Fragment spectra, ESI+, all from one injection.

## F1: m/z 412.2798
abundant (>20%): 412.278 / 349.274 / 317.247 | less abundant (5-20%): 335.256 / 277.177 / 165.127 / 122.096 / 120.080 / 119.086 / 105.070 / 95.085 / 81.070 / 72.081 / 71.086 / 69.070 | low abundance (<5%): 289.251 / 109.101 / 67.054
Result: Ion formula probably C21H38N3O5+. Estimated probability 0.53. Elutes at 5.3 min.
Assigned peaks: 67.054 C5H7+ | 69.070 C5H9+ | 71.086 C5H11+ | 72.081 C4H10N+ | 81.070 C6H9+ | 95.085 C7H11+ | 105.070 C8H9+ | 109.101 C8H13+ | 119.086 C9H11+ | 120.080 C8H10N+ | 122.096 C8H12N+ | 165.127 C11H17O+ | 277.177 C15H23N3O2+• | 317.247 C19H31N3O+• | 335.256 C19H33N3O2+• | 349.274 C20H35N3O2+• | 412.278 C21H38N3O5+ (precursor)

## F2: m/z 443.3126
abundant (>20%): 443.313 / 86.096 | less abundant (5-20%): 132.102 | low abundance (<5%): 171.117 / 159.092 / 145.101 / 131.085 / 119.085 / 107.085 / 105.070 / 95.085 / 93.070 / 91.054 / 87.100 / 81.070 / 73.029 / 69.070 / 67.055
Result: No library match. Ranked ion formulas (unconfirmed): C24H39N6O2+ (96% of fragment height); C23H43N2O6+ (96% of fragment height). By mass alone: 171.117 C13H15+, 159.092 C10H11N2+, 145.101 C11H13+, 132.102 C6H14NO2+, 131.085 C10H11+, 119.085 C9H11+, 107.085 C8H11+, 105.070 C8H9+, 95.085 C7H11+, 93.070 C7H9+, 91.054 C7H7+, 86.096 C5H12N+, 81.070 C6H9+, 73.029 C3H5O2+, 69.070 C5H9+, 67.055 C5H7+. Often a marker: 86.096 (leucine or isoleucine immonium); isomers are possible. Elutes at 5.3 min.

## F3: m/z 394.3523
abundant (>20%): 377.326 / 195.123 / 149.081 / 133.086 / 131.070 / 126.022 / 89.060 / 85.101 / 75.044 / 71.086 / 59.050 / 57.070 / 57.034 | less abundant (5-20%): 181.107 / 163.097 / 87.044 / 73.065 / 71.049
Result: [M+NH4]+ of C21H44O5; a weak lead is 3-(2-methoxy-3-tetradecoxypropoxy)propane-1,2-diol, CCCCCCCCCCCCCCOCC(COCC(O)CO)OC or something close to it. Estimated probability 0.50. Elutes at 5.2 min.
Assigned peaks: 57.034 C3H5O+ | 57.070 C4H9+ | 59.050 C3H7O+ | 71.049 C4H7O+ | 71.086 C5H11+ | 73.065 C4H9O+ | 75.044 C3H7O2+ | 85.101 C6H13+ | 87.044 C4H7O2+ | 131.070 C6H11O3+ | 149.081 C6H13O4+ | 163.097 C7H15O4+ | 181.107 C7H17O5+ | 195.123 C8H19O5+ | 377.326 C21H45O5+ (NH3 lost)
Candidates for C21H44O5 [M+NH4]+, with the chance of each: 3-(2-methoxy-3-tetradecoxypropoxy)propane-1,2-diol, CCCCCCCCCCCCCCOCC(COCC(O)CO)OC, p=35% | 3-(1-methoxy-3-tetradecoxypropan-2-yl)oxypropane-1,2-diol, CCCCCCCCCCCCCCOCC(COC)OCC(O)CO, p=11% | 3-(2-hydroxy-3-tetradecoxypropoxy)-2-methoxypropan-1-ol, CCCCCCCCCCCCCCOCC(O)COCC(CO)OC, p=3% | something else, p=51%

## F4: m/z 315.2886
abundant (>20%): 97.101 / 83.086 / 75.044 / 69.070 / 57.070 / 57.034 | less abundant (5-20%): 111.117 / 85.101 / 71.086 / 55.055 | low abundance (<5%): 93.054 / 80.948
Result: Likely the lipid MG O-16:1 (C19H38O3, [M+H]+). Estimated probability 0.75. Elutes at 5.3 min.
Assigned peaks: 55.055 C4H7+ | 57.034 C3H5O+ | 57.070 C4H9+ | 69.070 C5H9+ | 71.086 C5H11+ | 75.044 C3H7O2+ | 83.086 C6H11+ | 85.101 C6H13+ | 93.054 C3H9O3+ | 97.101 C7H13+ | 111.117 C8H15+

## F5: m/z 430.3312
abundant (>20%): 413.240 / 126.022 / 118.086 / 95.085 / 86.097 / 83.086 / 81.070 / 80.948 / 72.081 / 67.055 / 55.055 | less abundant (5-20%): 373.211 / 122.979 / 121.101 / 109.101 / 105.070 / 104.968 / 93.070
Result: Ion formula probably C27H44NO3+. Estimated probability 0.86. Elutes at 5.3 min.
Assigned peaks: 55.055 C4H7+ | 67.055 C5H7+ | 72.081 C4H10N+ | 81.070 C6H9+ | 83.086 C6H11+ | 86.097 C5H12N+ | 93.070 C7H9+ | 95.085 C7H11+ | 105.070 C8H9+ | 109.101 C8H13+ | 118.086 C5H12NO2+ | 121.101 C9H13+

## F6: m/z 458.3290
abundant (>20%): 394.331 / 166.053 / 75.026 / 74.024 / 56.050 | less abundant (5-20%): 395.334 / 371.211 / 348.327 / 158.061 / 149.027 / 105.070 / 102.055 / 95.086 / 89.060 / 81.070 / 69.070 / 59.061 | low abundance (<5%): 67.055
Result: Ion formula probably C25H48NO4S+. Likely class: Carboxylic acids and derivatives. Estimated probability 0.54. Elutes at 5.2 min.
Assigned peaks: 56.050 C3H6N+ | 67.055 C5H7+ | 69.070 C5H9+ | 74.024 C2H4NO2+ | 75.026 C3H7S+ | 81.070 C6H9+ | 95.086 C7H11+ | 102.055 C4H8NO2+ | 105.070 C8H9+ | 149.027 C5H9O3S+ | 158.061 C10H8NO+ | 166.053 C5H12NO3S+ | 348.327 C23H42NO+ | 394.331 C24H44NO3+ (CH4OS lost)

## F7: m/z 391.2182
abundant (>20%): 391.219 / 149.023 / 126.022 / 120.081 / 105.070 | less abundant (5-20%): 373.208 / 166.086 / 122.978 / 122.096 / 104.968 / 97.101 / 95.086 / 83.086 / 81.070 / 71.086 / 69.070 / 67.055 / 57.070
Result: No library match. No formula scored well. Precursor loses H2O to 373.208. By mass alone: 122.096 C8H12N+, 120.081 C8H10N+, 105.070 C8H9+, 97.101 C7H13+, 95.086 C7H11+, 83.086 C6H11+, 81.070 C6H9+, 71.086 C5H11+, 69.070 C5H9+, 67.055 C5H7+, 57.070 C4H9+. Often a marker: 120.081 (phenylalanine immonium); isomers are possible. Elutes at 5.3 min.

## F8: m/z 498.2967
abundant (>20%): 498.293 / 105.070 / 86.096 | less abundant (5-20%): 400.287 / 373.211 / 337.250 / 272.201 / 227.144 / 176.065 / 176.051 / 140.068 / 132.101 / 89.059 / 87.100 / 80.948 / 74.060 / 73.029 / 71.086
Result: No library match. No formula scored well. By mass alone: 105.070 C8H9+, 89.059 C4H9O2+, 86.096 C5H12N+, 74.060 C3H8NO+, 73.029 C3H5O2+, 71.086 C5H11+. Often a marker: 86.096 (leucine or isoleucine immonium); isomers are possible. Elutes at 5.3 min.

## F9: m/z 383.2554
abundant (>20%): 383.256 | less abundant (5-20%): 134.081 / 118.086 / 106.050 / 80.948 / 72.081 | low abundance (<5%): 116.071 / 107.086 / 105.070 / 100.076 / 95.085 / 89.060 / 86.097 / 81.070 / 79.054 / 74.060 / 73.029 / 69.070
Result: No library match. No formula scored well. By mass alone: 134.081 C5H12NO3+, 118.086 C5H12NO2+, 116.071 C5H10NO2+, 107.086 C8H11+, 106.050 C3H8NO3+, 105.070 C8H9+, 100.076 C5H10NO+, 95.085 C7H11+, 89.060 C4H9O2+, 86.097 C5H12N+, 81.070 C6H9+, 79.054 C6H7+, 74.060 C3H8NO+, 73.029 C3H5O2+, 72.081 C4H10N+, 69.070 C5H9+. Often a marker: 89.060 (polyethylene glycol unit), 86.097 (leucine or isoleucine immonium); isomers are possible. Elutes at 5.2 min.

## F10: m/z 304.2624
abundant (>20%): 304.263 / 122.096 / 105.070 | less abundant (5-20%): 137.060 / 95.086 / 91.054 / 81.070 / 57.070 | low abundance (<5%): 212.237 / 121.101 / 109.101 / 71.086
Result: [M+H]+ of C20H33NO; probably Phenylethylamide 303.3, CCCCCCCCCCCC(=O)NCCc1ccccc1 or a near isomer. Likely class: Fatty Acyls. Estimated probability 0.75. Elutes at 5.1 min.
Assigned peaks: 57.070 C4H9+ | 71.086 C5H11+ | 81.070 C6H9+ | 91.054 C7H7+ | 95.086 C7H11+ | 105.070 C8H9+ | 109.101 C8H13+ | 121.101 C9H13+ | 122.096 C8H12N+ | 212.237 C14H30N+ (C6H4O lost) | 304.263 C20H34NO+ (precursor)
Candidates for C20H33NO [M+H]+, with the chance of each: Phenylethylamide 303.3, CCCCCCCCCCCC(=O)NCCc1ccccc1, p=75% | something else, p=25%

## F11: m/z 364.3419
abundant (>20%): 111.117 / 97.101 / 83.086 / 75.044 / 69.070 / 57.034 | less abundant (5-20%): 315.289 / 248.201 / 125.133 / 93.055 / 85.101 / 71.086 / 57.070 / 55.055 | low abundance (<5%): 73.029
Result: [M+NH4]+ of C20H42O4; a weak lead is 1-O-(2R-methoxy-hexadecyl)-glycerol, CCCCCCCCCCCCCCC(COCC(O)CO)OC or something close to it. Estimated probability 0.52. Elutes at 5.3 min.
Assigned peaks: 55.055 C4H7+ | 57.034 C3H5O+ | 57.070 C4H9+ | 69.070 C5H9+ | 71.086 C5H11+ | 73.029 C3H5O2+ | 75.044 C3H7O2+ | 83.086 C6H11+ | 85.101 C6H13+ | 93.055 C3H9O3+ | 97.101 C7H13+ | 111.117 C8H15+ | 125.133 C9H17+ | 315.289 C19H39O3+ (CH7NO lost)
Candidates for C20H42O4 [M+NH4]+, with the chance of each: 1-O-(2R-methoxy-hexadecyl)-glycerol, CCCCCCCCCCCCCCC(COCC(O)CO)OC, p=52% | 3-(1-methoxyhexadecoxy)propane-1,2-diol, CCCCCCCCCCCCCCCC(OC)OCC(O)CO, p=6% | something else, p=42%

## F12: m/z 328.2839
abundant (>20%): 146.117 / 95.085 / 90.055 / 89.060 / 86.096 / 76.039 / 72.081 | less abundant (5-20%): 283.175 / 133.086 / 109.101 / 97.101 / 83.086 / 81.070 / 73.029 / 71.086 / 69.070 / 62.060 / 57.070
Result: [M+H]+ of C19H37NO3; probably Ala-C16:0, CCCCCCCCCCCCCCCC(=O)NC(C)C(=O)O or a near isomer. Likely class: Carboxylic acids and derivatives. Estimated probability 0.76. Elutes at 5.2 min.
Assigned peaks: 57.070 C4H9+ | 62.060 C2H8NO+ | 69.070 C5H9+ | 71.086 C5H11+ | 72.081 C4H10N+ | 73.029 C3H5O2+ | 76.039 C2H6NO2+ | 81.070 C6H9+ | 83.086 C6H11+ | 86.096 C5H12N+ | 90.055 C3H8NO2+ | 95.085 C7H11+ | 97.101 C7H13+ | 109.101 C8H13+ | 146.117 C7H16NO2+

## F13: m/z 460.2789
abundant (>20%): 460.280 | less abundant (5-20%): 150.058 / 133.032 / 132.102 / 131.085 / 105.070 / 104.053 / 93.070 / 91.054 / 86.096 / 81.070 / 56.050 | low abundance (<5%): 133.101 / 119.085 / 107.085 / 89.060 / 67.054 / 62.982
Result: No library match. No formula scored well. By mass alone: 133.101 C10H13+, 132.102 C6H14NO2+, 131.085 C10H11+, 119.085 C9H11+, 107.085 C8H11+, 105.070 C8H9+, 93.070 C7H9+, 91.054 C7H7+, 89.060 C4H9O2+, 86.096 C5H12N+, 81.070 C6H9+, 67.054 C5H7+, 56.050 C3H6N+. Often a marker: 91.054 (benzyl or tropylium), 89.060 (polyethylene glycol unit), 86.096 (leucine or isoleucine immonium); isomers are possible. Elutes at 5.1 min.

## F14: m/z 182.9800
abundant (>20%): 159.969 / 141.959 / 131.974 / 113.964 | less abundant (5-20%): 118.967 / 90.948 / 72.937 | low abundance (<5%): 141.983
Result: Likely inorganic or metal-containing ion. Estimated probability 0.80. Elutes at 5.2 min.

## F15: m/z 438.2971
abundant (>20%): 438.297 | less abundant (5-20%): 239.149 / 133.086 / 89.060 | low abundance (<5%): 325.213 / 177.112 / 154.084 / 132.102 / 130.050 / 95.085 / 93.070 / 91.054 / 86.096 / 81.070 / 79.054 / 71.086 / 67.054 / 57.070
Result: Ion formula probably C21H45NO6P+. The call may need more than this one scan. Estimated probability 0.54. Elutes at 5.1 min.
Assigned peaks: 57.070 C4H9+ | 67.054 C5H7+ | 71.086 C5H11+ | 79.054 C6H7+ | 81.070 C6H9+ | 86.096 C5H12N+ | 91.054 C7H7+ | 93.070 C7H9+ | 95.085 C7H11+ | 130.050 C5H8NO3+ | 132.102 C6H14NO2+ | 325.213 C15H34O5P+ | 438.297 C21H45NO6P+ (precursor)

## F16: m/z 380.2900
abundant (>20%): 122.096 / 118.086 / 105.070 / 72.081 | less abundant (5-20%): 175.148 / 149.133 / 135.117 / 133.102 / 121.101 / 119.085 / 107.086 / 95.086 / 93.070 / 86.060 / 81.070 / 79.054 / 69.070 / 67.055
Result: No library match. Ranked ion formulas (unconfirmed): C21H38N3O3+ (100% of fragment height). Top candidate: [M+H]+ of C21H37N3O3. Under C21H38N3O3+: fragments: 175.148 C13H19+, 149.133 C11H17+, 135.117 C10H15+, 133.102 C10H13+, 122.096 C8H12N+, 121.101 C9H13+, 119.085 C9H11+, 118.086 C5H12NO2+, 107.086 C8H11+, 105.070 C8H9+, 95.086 C7H11+, 93.070 C7H9+, 86.060 C4H8NO+, 81.070 C6H9+, 79.054 C6H7+, 72.081 C4H10N+, 69.070 C5H9+, 67.055 C5H7+. Elutes at 5.3 min.

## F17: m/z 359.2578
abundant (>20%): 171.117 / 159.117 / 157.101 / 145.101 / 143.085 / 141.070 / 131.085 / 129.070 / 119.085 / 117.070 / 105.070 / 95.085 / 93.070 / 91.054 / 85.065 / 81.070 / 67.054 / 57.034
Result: Tentatively the lipid FA 22:6;O methyl ester (C23H34O3, [M+H]+). Estimated probability 0.52. Elutes at 5.2 min.
Assigned peaks: 57.034 C3H5O+ | 67.054 C5H7+ | 81.070 C6H9+ | 85.065 C5H9O+ | 91.054 C7H7+ | 93.070 C7H9+ | 95.085 C7H11+ | 105.070 C8H9+ | 117.070 C9H9+ | 119.085 C9H11+ | 129.070 C10H9+ | 131.085 C10H11+ | 141.070 C11H9+ | 143.085 C11H11+ | 145.101 C11H13+ | 157.101 C12H13+ | 159.117 C12H15+ | 171.117 C13H15+

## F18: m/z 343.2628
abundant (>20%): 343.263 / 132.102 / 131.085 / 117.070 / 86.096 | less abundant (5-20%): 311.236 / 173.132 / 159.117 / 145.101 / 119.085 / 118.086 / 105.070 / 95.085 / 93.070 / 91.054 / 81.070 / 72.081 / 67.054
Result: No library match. No formula scored well. By mass alone: 173.132 C13H17+, 159.117 C12H15+, 145.101 C11H13+, 132.102 C6H14NO2+, 131.085 C10H11+, 119.085 C9H11+, 118.086 C5H12NO2+, 117.070 C9H9+, 105.070 C8H9+, 95.085 C7H11+, 93.070 C7H9+, 91.054 C7H7+, 86.096 C5H12N+, 81.070 C6H9+, 72.081 C4H10N+, 67.054 C5H7+. Often a marker: 86.096 (leucine or isoleucine immonium); isomers are possible. Elutes at 5.2 min.

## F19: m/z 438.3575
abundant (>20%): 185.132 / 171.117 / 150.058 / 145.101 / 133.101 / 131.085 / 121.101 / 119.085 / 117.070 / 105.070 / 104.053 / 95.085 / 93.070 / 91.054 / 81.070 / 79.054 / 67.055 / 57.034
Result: Ion formula probably C26H48NO4+. This ion alone may not settle the call. Estimated probability 0.79. Elutes at 5.3 min.
Assigned peaks: 57.034 C3H5O+ | 67.055 C5H7+ | 79.054 C6H7+ | 81.070 C6H9+ | 91.054 C7H7+ | 93.070 C7H9+ | 95.085 C7H11+ | 105.070 C8H9+ | 117.070 C9H9+ | 119.085 C9H11+ | 121.101 C9H13+ | 131.085 C10H11+ | 133.101 C10H13+ | 145.101 C11H13+ | 171.117 C13H15+ | 185.132 C14H17+

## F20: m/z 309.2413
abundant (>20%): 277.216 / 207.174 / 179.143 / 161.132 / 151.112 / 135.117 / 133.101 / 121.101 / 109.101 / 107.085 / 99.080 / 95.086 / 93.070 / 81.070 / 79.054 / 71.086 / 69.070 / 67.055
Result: Tentatively the lipid FA 18:3;O methyl ester (C19H32O3, [M+H]+). Estimated probability 0.63. Elutes at 5.2 min.
Assigned peaks: 67.055 C5H7+ | 69.070 C5H9+ | 71.086 C5H11+ | 79.054 C6H7+ | 81.070 C6H9+ | 93.070 C7H9+ | 95.086 C7H11+ | 99.080 C6H11O+ | 107.085 C8H11+ | 109.101 C8H13+ | 121.101 C9H13+ | 133.101 C10H13+ | 135.117 C10H15+ | 151.112 C10H15O+ | 161.132 C12H17+ | 179.143 C12H19O+ | 207.174 C14H23O+ | 277.216 C18H29O2+ (CH4O lost)

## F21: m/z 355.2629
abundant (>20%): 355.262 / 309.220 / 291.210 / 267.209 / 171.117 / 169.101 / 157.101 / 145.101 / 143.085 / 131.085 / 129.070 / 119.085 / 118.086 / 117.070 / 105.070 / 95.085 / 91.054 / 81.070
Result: Ion C24H35O2+, likely [M+H-H2O]+ of C24H36O3; structure open. Likely class: Fatty Acyls. Estimated probability 0.91. Elutes at 5.2 min.
Assigned peaks: 81.070 C6H9+ | 91.054 C7H7+ | 95.085 C7H11+ | 105.070 C8H9+ | 117.070 C9H9+ | 119.085 C9H11+ | 129.070 C10H9+ | 131.085 C10H11+ | 143.085 C11H11+ | 145.101 C11H13+ | 157.101 C12H13+ | 169.101 C13H13+ | 171.117 C13H15+ | 291.210 C22H27+ (C2H8O2 lost) | 309.220 C22H29O+ (C2H6O lost) | 355.262 C24H35O2+ (precursor)

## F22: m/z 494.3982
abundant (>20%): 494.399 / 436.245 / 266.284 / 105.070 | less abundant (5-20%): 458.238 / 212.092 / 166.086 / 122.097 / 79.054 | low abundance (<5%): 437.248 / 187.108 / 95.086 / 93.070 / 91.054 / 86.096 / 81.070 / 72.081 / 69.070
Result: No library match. No formula scored well. By mass alone: 122.097 C8H12N+, 105.070 C8H9+, 95.086 C7H11+, 93.070 C7H9+, 91.054 C7H7+, 86.096 C5H12N+, 81.070 C6H9+, 79.054 C6H7+, 69.070 C5H9+. Elutes at 5.2 min.

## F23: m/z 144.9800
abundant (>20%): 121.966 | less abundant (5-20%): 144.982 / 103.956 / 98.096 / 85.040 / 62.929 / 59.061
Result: Likely inorganic or metal-containing ion. This scan alone may not settle the call. Estimated probability 0.78. Elutes at 5.1 min.

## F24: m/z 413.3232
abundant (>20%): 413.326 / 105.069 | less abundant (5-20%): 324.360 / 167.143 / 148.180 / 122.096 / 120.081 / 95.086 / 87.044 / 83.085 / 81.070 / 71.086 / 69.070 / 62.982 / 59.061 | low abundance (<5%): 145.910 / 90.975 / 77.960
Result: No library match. Ranked ion formulas (unconfirmed): C20H41N6O3+ (73% of fragment height). By mass alone: 167.143 C11H19O+, 122.096 C8H12N+, 120.081 C8H10N+, 105.069 C8H9+, 95.086 C7H11+, 87.044 C4H7O2+, 83.085 C6H11+, 81.070 C6H9+, 71.086 C5H11+, 69.070 C5H9+, 59.061 C2H7N2+. Often a marker: 120.081 (phenylalanine immonium); isomers are possible. Elutes at 5.3 min.

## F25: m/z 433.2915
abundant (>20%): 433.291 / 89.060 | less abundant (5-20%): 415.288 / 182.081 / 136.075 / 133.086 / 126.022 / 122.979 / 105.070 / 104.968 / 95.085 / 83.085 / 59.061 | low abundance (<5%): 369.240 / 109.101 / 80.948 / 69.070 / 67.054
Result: Ion C24H42NaO5+, likely [M+Na]+ of C24H42O5; structure open. This scan alone may not settle the call. Estimated probability 0.83. Elutes at 5.2 min.
Assigned peaks: 67.054 C5H7+ | 69.070 C5H9+ | 83.085 C6H11+ | 95.085 C7H11+ | 105.070 C8H9+ | 109.101 C8H13+ | 433.291 C24H42NaO5+ (precursor)

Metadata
Source given for the study: environmental samples
Mass spectrometer: Q Exactive
Study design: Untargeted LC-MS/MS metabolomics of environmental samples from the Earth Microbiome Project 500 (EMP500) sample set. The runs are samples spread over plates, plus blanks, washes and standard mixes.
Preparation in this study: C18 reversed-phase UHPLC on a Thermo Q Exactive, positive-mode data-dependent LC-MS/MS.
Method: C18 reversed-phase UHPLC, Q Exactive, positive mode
Study: EMP 500 Metabolomics
Tags: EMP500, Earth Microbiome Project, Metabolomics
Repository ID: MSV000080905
